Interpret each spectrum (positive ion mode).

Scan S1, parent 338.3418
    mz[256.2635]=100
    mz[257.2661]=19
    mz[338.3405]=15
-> [M+H]+ of C22H43NO; a weak lead is N-cyclohexylhexadecanamide, CCCCCCCCCCCCCCCC(=O)NC1CCCCC1 or something close to it. A better scan would help confirm this. Eluted at 8.1 min.
Structure candidates for C22H43NO [M+H]+, most likely first: N-cyclohexylhexadecanamide, CCCCCCCCCCCCCCCC(=O)NC1CCCCC1: 0.70; something else: 0.30
Peaks: 256.2635 C16H34NO+ (C6H10 lost); 338.3405 C22H44NO+ (precursor)

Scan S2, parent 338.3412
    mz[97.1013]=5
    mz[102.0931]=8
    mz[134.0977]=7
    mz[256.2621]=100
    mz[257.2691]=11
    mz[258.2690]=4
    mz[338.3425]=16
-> Composition C22H44NO+; not identified further. A better scan would help confirm this. Eluted at 8.1 min.
Structure candidates for C22H43NO [M+H]+, most likely first: N-cyclohexylhexadecanamide, CCCCCCCCCCCCCCCC(=O)NC1CCCCC1: 0.18; something else: 0.82
Peaks: 97.1013 C7H13+; 256.2621 C16H34NO+ (C6H10 lost); 338.3425 C22H44NO+ (precursor)

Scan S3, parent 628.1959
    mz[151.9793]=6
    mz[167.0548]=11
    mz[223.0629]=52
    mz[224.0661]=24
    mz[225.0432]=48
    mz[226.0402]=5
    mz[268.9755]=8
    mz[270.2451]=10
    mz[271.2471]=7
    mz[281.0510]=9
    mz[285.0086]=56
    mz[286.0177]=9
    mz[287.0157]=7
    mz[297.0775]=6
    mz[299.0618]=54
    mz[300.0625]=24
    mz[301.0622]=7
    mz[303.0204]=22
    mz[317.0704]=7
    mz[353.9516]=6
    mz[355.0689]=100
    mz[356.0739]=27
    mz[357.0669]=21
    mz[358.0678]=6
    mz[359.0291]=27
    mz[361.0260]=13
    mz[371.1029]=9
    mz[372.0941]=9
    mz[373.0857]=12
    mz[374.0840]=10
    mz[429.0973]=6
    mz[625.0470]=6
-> Likely siloxane background ion. Eluted at 8.1 min.

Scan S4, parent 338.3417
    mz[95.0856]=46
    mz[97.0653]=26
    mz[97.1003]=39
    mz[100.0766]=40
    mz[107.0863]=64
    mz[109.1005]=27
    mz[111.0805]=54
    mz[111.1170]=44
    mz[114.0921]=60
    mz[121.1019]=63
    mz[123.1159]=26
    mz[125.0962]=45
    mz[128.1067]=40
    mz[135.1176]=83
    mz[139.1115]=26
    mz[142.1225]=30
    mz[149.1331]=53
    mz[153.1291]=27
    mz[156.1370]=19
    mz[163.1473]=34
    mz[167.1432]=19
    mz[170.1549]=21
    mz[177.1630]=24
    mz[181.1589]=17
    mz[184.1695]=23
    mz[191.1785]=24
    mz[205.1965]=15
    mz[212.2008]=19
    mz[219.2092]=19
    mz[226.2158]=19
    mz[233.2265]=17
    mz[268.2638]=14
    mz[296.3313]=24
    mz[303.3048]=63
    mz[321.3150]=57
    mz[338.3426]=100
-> Composition C22H44NO+; not identified further. Likely class: Fatty Acyls. Eluted at 8.2 min.
Peaks: 95.0856 C7H11+; 97.0653 C6H9O+; 97.1003 C7H13+; 109.1005 C8H13+; 111.0805 C7H11O+; 111.1170 C8H15+; 114.0921 C6H12NO+; 121.1019 C9H13+; 123.1159 C9H15+; 125.0962 C8H13O+; 128.1067 C7H14NO+; 139.1115 C9H15O+; 142.1225 C8H16NO+; 149.1331 C11H17+; 163.1473 C12H19+; 167.1432 C11H19O+; 177.1630 C13H21+; 181.1589 C12H21O+; 184.1695 C11H22NO+; 212.2008 C13H26NO+; 226.2158 C14H28NO+; 268.2638 C17H34NO+ (C5H10 lost); 296.3313 C20H42N+ (C2H2O lost); 303.3048 C22H39+ (H2O + NH3 lost); 321.3150 C22H41O+ (NH3 lost); 338.3426 C22H44NO+ (precursor)

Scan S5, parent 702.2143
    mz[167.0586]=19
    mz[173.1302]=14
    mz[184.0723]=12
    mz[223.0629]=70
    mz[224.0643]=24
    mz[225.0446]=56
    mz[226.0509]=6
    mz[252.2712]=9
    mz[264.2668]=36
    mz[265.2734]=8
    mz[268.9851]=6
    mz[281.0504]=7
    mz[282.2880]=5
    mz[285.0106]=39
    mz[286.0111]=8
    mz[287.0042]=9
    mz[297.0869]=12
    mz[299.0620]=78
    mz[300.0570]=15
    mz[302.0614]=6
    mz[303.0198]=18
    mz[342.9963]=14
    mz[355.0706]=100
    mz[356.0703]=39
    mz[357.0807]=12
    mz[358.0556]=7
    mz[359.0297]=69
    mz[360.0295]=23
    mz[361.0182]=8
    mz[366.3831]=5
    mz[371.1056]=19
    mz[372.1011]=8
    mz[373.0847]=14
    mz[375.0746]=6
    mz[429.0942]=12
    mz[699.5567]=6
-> Likely siloxane background ion. Eluted at 8.5 min.

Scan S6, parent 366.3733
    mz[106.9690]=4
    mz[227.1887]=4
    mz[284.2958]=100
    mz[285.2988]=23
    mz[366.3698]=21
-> Composition C24H48NO+; not identified further. A better scan would help confirm this. Eluted at 8.6 min.

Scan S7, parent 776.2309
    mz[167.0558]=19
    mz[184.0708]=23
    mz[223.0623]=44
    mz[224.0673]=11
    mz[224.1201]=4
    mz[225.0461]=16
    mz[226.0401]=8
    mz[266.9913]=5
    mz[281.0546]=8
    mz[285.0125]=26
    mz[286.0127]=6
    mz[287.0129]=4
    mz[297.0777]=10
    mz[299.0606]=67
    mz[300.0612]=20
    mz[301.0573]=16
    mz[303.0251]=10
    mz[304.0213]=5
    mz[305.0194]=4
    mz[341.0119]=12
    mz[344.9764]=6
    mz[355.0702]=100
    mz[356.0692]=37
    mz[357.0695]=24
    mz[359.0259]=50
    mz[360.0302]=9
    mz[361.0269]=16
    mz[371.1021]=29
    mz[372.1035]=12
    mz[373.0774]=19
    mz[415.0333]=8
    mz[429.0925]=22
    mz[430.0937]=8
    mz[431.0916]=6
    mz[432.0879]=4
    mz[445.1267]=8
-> Likely siloxane background ion. Eluted at 8.9 min.

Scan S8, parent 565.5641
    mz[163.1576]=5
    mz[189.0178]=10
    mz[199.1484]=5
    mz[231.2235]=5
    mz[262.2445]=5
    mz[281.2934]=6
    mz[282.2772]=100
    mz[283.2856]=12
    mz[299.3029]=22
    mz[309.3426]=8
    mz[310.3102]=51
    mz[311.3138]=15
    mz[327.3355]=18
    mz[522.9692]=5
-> Composition C36H73N2O2+; not identified further. Eluted at 9.0 min.

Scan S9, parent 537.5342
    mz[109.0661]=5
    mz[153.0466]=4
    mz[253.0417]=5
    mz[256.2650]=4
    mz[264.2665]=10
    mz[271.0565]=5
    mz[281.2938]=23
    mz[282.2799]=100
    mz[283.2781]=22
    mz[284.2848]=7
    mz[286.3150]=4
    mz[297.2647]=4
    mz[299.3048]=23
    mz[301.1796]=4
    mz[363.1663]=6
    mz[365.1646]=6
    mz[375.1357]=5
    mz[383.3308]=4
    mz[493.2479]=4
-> Composition C34H69N2O2+; not identified further. A better scan would help confirm this. Eluted at 9.0 min.

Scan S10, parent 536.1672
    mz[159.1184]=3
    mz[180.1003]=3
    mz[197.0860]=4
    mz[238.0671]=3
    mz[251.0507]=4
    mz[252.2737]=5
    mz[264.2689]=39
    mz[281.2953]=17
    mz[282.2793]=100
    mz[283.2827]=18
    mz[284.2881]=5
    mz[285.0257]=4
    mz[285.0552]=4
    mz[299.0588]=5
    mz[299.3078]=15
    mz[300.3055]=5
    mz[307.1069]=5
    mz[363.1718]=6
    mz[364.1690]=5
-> Likely siloxane background ion. A better scan would help confirm this. Eluted at 9.3 min.

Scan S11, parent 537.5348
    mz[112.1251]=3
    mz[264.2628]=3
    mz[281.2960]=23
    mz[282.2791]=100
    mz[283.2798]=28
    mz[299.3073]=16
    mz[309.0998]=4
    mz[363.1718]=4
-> [M+H]+ of C34H68N2O2; a weak lead is N-(1-amino-3-hydroxyoctadec-4-en-2-yl)hexadecanamide, CCCCCCCCCCCCCC=CC(O)C(CN)NC(=O)CCCCCCCCCCCCCCC or something close to it. A better scan would help confirm this. Eluted at 9.4 min.
Structure candidates for C34H68N2O2 [M+H]+, most likely first: N-(1-amino-3-hydroxyoctadec-4-en-2-yl)hexadecanamide, CCCCCCCCCCCCCC=CC(O)C(CN)NC(=O)CCCCCCCCCCCCCCC: 0.54; something else: 0.46
Peaks: 282.2791 C18H36NO+

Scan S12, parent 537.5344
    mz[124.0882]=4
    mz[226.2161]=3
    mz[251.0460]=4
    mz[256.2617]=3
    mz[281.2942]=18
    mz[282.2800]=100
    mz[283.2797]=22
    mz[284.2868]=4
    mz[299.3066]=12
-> Tentative composition C34H69N2O2+. A better scan would help confirm this. Eluted at 9.5 min.

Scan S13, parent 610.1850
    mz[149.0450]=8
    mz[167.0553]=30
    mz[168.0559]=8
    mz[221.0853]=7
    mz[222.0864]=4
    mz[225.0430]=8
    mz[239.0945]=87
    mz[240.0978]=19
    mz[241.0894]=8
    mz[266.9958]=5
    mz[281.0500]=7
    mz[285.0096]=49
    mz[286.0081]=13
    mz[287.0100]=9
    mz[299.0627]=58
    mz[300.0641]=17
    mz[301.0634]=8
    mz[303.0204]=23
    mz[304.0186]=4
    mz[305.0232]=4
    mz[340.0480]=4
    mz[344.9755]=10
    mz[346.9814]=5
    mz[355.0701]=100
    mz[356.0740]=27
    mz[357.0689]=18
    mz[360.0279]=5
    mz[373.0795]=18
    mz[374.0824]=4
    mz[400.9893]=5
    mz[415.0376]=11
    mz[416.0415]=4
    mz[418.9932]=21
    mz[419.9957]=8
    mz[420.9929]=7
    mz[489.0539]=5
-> Likely siloxane background ion. A better scan would help confirm this. Eluted at 9.7 min.

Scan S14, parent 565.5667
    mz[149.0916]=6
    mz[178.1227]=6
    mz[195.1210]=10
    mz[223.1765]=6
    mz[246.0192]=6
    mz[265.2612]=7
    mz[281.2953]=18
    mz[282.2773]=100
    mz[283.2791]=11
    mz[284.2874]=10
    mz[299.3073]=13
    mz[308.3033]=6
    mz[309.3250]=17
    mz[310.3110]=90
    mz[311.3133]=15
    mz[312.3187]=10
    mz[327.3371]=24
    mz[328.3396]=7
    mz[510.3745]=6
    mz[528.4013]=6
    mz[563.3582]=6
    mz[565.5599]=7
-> Composition C36H73N2O2+; not identified further. A better scan would help confirm this. Eluted at 9.7 min.

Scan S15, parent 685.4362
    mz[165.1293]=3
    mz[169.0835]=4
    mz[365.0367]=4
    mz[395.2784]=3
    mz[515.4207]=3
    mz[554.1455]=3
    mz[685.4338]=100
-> Composition C42H63NaO4P+; not identified further. Another ion of the same compound would help confirm this. Eluted at 9.7 min.

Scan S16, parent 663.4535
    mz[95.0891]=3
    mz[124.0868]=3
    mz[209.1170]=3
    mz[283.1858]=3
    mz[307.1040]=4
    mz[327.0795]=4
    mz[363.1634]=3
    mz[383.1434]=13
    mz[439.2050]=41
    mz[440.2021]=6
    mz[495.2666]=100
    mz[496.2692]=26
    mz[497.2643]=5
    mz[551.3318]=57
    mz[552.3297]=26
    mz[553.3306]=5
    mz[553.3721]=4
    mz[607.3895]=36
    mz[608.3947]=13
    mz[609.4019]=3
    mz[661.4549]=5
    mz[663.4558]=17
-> Tentative composition C42H64O4P+. Another ion of the same compound would help confirm this. Eluted at 9.7 min.

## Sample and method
Organism listed for the study: Chordata
Instrument: maXis
Method: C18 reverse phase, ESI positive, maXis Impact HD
Extract: methanol (100%)
Health: no disease reported
Animal group: mammal
Material: feces (bile acid extract)
Project: TEST Bile Acids
